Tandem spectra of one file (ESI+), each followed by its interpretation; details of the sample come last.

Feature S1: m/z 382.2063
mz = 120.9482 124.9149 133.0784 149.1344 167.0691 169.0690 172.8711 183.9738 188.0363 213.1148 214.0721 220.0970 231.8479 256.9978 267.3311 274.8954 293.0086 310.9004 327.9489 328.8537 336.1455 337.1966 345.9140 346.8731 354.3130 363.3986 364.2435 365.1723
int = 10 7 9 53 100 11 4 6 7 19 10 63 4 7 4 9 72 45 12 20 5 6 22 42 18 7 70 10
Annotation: Ion formula probably C16H32NO9+. A better scan would help confirm this. Some main peaks are unassigned, so the spectrum may be mixed. Retention 1609 s. CE 35.

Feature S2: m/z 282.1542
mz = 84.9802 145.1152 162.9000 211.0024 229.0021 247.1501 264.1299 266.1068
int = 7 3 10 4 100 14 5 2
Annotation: Composition C11H24NO7+; not identified further. A better scan would help confirm this. Some main peaks are unassigned, so the spectrum may be mixed. Retention 1594 s. CE 35.

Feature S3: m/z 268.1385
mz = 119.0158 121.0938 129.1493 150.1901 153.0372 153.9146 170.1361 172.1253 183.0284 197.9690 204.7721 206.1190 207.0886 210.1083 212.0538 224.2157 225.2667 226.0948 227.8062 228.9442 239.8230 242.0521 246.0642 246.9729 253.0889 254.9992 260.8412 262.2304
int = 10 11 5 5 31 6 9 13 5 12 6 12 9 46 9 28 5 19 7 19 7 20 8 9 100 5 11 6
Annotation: Ion formula probably C10H22NO7+. A better scan would help confirm this. Some main peaks are unassigned, so the spectrum may be mixed. Retention 1603 s. CE 35.

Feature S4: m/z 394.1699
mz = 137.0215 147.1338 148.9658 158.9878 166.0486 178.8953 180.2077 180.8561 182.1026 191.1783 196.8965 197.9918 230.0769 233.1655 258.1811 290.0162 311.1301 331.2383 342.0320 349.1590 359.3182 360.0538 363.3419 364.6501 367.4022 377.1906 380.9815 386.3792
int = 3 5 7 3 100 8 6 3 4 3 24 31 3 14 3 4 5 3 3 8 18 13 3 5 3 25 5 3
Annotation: Ion formula probably C16H28NO10+. A better scan would help confirm this. Some main peaks are unassigned, so the spectrum may be mixed. Retention 1565 s. CE 35.

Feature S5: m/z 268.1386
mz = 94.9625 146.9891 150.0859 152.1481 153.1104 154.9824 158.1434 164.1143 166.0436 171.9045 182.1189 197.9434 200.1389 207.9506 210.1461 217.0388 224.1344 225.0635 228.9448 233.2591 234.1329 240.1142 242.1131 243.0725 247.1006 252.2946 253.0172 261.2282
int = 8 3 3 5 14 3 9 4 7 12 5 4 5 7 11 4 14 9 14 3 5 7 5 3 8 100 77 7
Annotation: Ion formula probably C10H22NO7+. A better scan would help confirm this. Some main peaks are unassigned, so the spectrum may be mixed. Retention 1601 s. CE 35.

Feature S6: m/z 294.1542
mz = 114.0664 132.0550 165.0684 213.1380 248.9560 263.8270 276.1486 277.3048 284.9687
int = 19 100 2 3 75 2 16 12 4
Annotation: No confident match or formula. Retention 1584 s. CE 35.

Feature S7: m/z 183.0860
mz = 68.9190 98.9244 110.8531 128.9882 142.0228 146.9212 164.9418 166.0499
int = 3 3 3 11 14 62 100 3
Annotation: Composition C6H15O6+; not identified further. A better scan would help confirm this. Some main peaks are unassigned, so the spectrum may be mixed. Retention 1588 s. CE 35.

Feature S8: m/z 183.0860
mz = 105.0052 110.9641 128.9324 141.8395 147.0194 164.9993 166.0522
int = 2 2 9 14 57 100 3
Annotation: Composition C6H15O6+; not identified further. A better scan would help confirm this. Some main peaks are unassigned, so the spectrum may be mixed. The spectrum may be mixed. Retention 1592 s. CE 35.

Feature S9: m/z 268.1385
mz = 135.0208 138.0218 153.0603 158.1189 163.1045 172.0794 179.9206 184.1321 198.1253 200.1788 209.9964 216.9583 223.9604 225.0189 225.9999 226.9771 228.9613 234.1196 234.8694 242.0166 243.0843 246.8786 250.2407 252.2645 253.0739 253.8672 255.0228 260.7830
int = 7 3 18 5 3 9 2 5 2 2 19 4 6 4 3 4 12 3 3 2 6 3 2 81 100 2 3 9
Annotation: Ion formula probably C10H22NO7+. A better scan would help confirm this. Some main peaks are unassigned, so the spectrum may be mixed. Retention 1604 s. CE 35.

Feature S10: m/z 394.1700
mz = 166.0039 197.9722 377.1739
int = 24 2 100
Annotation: Composition C16H28NO10+; not identified further. A better scan would help confirm this. Some main peaks are unassigned, so the spectrum may be mixed. Retention 1620 s. CE 35.

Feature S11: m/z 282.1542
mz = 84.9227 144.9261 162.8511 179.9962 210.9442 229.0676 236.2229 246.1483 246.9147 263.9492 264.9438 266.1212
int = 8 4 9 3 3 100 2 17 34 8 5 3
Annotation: Composition C11H24NO7+; not identified further. A better scan would help confirm this. Some main peaks are unassigned, so the spectrum may be mixed. Retention 1593 s. CE 35.

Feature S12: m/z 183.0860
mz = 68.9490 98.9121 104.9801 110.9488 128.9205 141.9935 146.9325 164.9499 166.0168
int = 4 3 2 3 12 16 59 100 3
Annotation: Ion formula probably C6H15O6+. Some main peaks are unassigned, so the spectrum may be mixed. The spectrum may be mixed. Retention 1626 s. CE 35.

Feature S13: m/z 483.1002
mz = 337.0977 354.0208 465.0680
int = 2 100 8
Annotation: Formula candidates: C27H19N2O5S+ 0.15. Retention 1607 s. CE 35.

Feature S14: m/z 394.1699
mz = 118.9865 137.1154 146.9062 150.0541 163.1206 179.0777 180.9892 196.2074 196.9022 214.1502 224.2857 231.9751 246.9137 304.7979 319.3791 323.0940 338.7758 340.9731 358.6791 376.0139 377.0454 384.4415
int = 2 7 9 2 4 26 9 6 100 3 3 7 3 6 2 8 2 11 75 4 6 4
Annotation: Ion formula probably C16H28NO10+. A better scan would help confirm this. Some main peaks are unassigned, so the spectrum may be mixed. Retention 1565 s. CE 35.

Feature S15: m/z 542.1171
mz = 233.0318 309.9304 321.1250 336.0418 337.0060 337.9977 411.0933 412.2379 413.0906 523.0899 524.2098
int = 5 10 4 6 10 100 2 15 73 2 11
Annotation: Formula candidates: C19H28NO15S+ 0.16. Retention 1594 s. CE 35.

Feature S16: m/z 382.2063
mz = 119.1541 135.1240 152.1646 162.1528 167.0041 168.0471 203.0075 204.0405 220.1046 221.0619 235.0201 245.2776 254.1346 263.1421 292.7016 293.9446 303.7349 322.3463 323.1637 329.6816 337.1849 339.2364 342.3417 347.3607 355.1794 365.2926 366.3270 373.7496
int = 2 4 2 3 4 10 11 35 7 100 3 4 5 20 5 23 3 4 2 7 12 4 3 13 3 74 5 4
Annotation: Ion formula probably C16H32NO9+. A better scan would help confirm this. Some main peaks are unassigned, so the spectrum may be mixed. Retention 1610 s. CE 35.

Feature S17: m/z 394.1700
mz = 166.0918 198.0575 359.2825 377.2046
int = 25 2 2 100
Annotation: Composition C16H28NO10+; not identified further. A better scan would help confirm this. Some main peaks are unassigned, so the spectrum may be mixed. Retention 1622 s. CE 35.

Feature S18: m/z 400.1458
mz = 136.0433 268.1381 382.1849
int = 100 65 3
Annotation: Formula candidates: C25H23NO2P+ 0.66. The first would be C25H22NO2P as [M+H]+. Retention 1578 s. CE 35.

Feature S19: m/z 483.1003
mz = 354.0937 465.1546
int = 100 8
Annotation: Formula candidates: C27H19N2O5S+ 0.13; C21H20N2NaO10+ 0.09. Retention 1611 s. CE 35.

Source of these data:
Listed for the study as a whole: Petroselinum crispum, blank sample
Acquired on: LTQ-FT (Thermo Fisher Scientific)
Sample: treatment: greenhouse grown, 34S labeled; tissue: shoot; cultivar: Paramount; organism: Petroselinum crispum
Title: LC-MS analysis of parsley
